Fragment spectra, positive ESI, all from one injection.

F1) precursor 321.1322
strong (>30%): 321.132 [precursor]
medium (5-30%): 83.050 [C5H7O+] 113.000 127.016 [C7H4NaO+] 165.032 195.042
weak (<5%): 55.055 [C4H7+] 59.061 71.050 [C4H7O+] 82.990 97.006 119.071 [C5H11O3+] 128.071 183.042 196.046 201.053 [C10H10NaO3+] 215.069 [C11H12NaO3+] 279.041
Identity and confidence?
Ion formula probably C15H22NaO6+. Another ion of the same compound would help confirm this. Observed at 110 s.

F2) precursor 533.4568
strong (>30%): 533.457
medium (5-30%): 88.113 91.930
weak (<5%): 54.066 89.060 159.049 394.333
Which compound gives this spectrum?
Composition C32H62NaO4+; not identified further. Another ion of the same compound would help confirm this. Observed at 89 s.

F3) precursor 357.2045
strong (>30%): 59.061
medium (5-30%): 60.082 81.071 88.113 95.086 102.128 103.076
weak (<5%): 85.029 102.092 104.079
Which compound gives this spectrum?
Ion formula probably C22H29O4+. This scan alone may not settle the call. Much of the strong signal is not assigned to this ion. Observed at 118 s.

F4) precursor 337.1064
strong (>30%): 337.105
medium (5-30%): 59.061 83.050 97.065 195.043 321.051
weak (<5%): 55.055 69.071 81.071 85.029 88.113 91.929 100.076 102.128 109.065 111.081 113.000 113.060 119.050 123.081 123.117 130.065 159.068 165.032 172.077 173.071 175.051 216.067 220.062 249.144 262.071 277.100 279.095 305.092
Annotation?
Ion formula probably C15H22KO6+. Another ion of the same compound would help confirm this. Observed at 111 s.

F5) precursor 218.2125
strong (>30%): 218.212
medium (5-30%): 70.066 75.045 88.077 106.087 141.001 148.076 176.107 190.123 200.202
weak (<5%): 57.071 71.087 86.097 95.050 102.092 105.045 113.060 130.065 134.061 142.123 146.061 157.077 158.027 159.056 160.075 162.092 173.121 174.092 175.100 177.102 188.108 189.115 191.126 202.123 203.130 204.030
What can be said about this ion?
Ion formula probably C12H28NO2+. Observed at 118 s.

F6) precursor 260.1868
strong (>30%): 85.029 [C4H5O2+] 102.092 [C5H12NO+] 260.186 [precursor]
medium (5-30%): 62.061 [C2H8NO+] 81.071 [C6H9+] 82.990 83.050 [C5H7O+] 84.082 [C5H10N+] 98.976 116.987 117.011 120.066 [C4H10NO3+] 123.117 [C9H15+] 160.097 [C7H14NO3+] 165.032 183.042 228.078 229.003
weak (<5%): 128.108 [C7H14NO+] 201.113 [C10H17O4+ (C3H9N lost)]
Which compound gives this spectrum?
Ion formula probably C13H26NO4+. Observed at 109 s.

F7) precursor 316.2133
strong (>30%): 59.061 102.092 [C5H12NO+] 316.212 [precursor]
medium (5-30%): 62.061 [C2H8NO+] 69.034 [C4H5O+] 81.071 [C6H9+] 84.082 [C5H10N+] 85.029 [C4H5O2+] 88.113 [C5H14N+] 107.086 [C8H11+] 111.045 [C6H7O2+] 115.040 [C5H7O3+] 123.117 [C9H15+] 129.055 [C6H9O3+] 131.086 [C10H11+] 135.081 [C9H11O+] 159.081 [C11H11O+] 165.076 [C6H13O5+] 227.119 255.113 257.058
weak (<5%): 83.050 [C5H7O+] 100.077 [C5H10NO+] 128.108 [C7H14NO+] 198.149 [C11H20NO2+]
Identity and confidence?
Ion formula probably C16H30NO5+. This scan alone may not settle the call. Observed at 108 s.

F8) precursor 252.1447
strong (>30%): 104.108 [C5H14NO+] 252.145 [precursor]
medium (5-30%): 132.103 [C6H14NO2+]
weak (<5%): 105.111
Annotation?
Ion C10H22NO6+, likely [M]+ of C10H22NO6; structure open. Observed at 94 s.
Chance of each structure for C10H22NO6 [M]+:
C[N+](C)(C)CCOC(=O)C(O)C(O)C(O)CO (in silico), p=0.20
not listed, p=0.80

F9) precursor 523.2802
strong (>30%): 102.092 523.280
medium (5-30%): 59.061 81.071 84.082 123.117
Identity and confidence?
By mass alone: 84.082 C5H10N+, 81.071 C6H9+, 59.061 C2H7N2+. Observed at 106 s.

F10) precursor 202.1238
strong (>30%): 174.092 [C11H12NO+ (C2H4 lost)] 202.123 [precursor]
weak (<5%): 72.082 [C4H10N+] 102.092 [C5H12NO+] 171.056 175.095 184.076
Identity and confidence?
Ion formula probably C13H16NO+. Observed at 117 s.
Chance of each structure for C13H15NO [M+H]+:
6-ethoxy-2,4-dimethylquinoline, CCOc1ccc2nc(C)cc(C)c2c1, p=0.37
not listed, p=0.63

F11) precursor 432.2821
strong (>30%): 59.061 89.061 [C4H9O2+] 133.087 [C6H13O3+] 415.255 [C18H39O10+ (NH3 lost)]
medium (5-30%): 87.045 [C4H7O2+] 88.113 102.129 119.086 [C9H11+] 177.113 [C8H17O4+] 416.260 432.282 [precursor]
weak (<5%): 221.139 [C10H21O5+]
Which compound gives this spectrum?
Composition C18H42NO10+; not identified further. Likely class: Organooxygen compounds. This scan alone may not settle the call. Observed at 107 s.

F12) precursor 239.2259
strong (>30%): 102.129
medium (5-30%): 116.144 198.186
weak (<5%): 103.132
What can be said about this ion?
By mass alone: 102.129 C6H16N+. Observed at 92 s.

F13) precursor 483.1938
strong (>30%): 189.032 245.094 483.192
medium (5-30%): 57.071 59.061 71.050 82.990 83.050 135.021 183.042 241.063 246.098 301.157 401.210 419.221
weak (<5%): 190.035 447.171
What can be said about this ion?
Likely metal adduct ion. Observed at 114 s.

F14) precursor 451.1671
strong (>30%): 83.050 [C5H7O+] 165.032 [C5H10O4P+] 175.016 [C6H8O4P+] 331.132 395.103 [C15H25O8P2+ (C4H8 lost)] 451.166 [precursor]
medium (5-30%): 57.071 [C4H9+] 59.061 71.050 [C4H7O+] 82.990 [H4O3P+] 101.061 [C5H9O2+] 117.011 135.021 [C4H8O3P+] 147.021 [C5H8O3P+] 181.027 [C5H10O5P+] 227.047 [C10H12O4P+] 229.062 231.079 [C10H16O4P+] 261.088 275.069 313.121 [C15H22O5P+] 321.029 [C11H15O7P2+] 332.135 339.041 [C11H17O8P2+] 377.093 [C15H23O7P2+ (C4H10O lost)] 387.195 396.106 433.155 [C19H31O7P2+ (H2O lost)]
weak (<5%): 55.055 [C4H7+] 147.117 [C11H15+] 176.019 374.116 388.198
What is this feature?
Ion formula probably C19H33O8P2+. Observed at 114 s.

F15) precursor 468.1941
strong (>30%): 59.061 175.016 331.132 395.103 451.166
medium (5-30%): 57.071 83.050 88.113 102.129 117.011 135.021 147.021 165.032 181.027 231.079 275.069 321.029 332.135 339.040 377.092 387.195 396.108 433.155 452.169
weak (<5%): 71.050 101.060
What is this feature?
Candidate ion formulas, none certain: C28H26N3O4+ (score 0.57, explains 86%). If C28H26N3O4+: fragment formulas: 451.166 C28H23N2O4+, 433.155 C28H21N2O3+, 395.103 C24H15N2O4+, 231.079 C12H11N2O3+, 181.027 C7H5N2O4+, 165.032 C7H5N2O3+, 101.060 C5H9O2+, 88.113 C5H14N+, 83.050 C5H7O+, 71.050 C4H7O+, 59.061 C2H7N2+, 57.071 C4H9+. Observed at 117 s.

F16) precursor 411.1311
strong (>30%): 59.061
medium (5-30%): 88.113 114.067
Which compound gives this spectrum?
Candidate ion formulas, none certain: C20H19N4O6+ (score 0.15, explains 89%). By mass alone: 88.113 C5H14N+, 59.061 C2H7N2+. Observed at 110 s.

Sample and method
Species: Homo sapiens
Mass spectrometer: Q-Exactive
Preparation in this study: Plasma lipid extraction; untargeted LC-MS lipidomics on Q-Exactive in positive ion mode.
Material: plasma
Clinical group: normal control
Method: positive mode LC-MS, Q-Exactive
Dataset: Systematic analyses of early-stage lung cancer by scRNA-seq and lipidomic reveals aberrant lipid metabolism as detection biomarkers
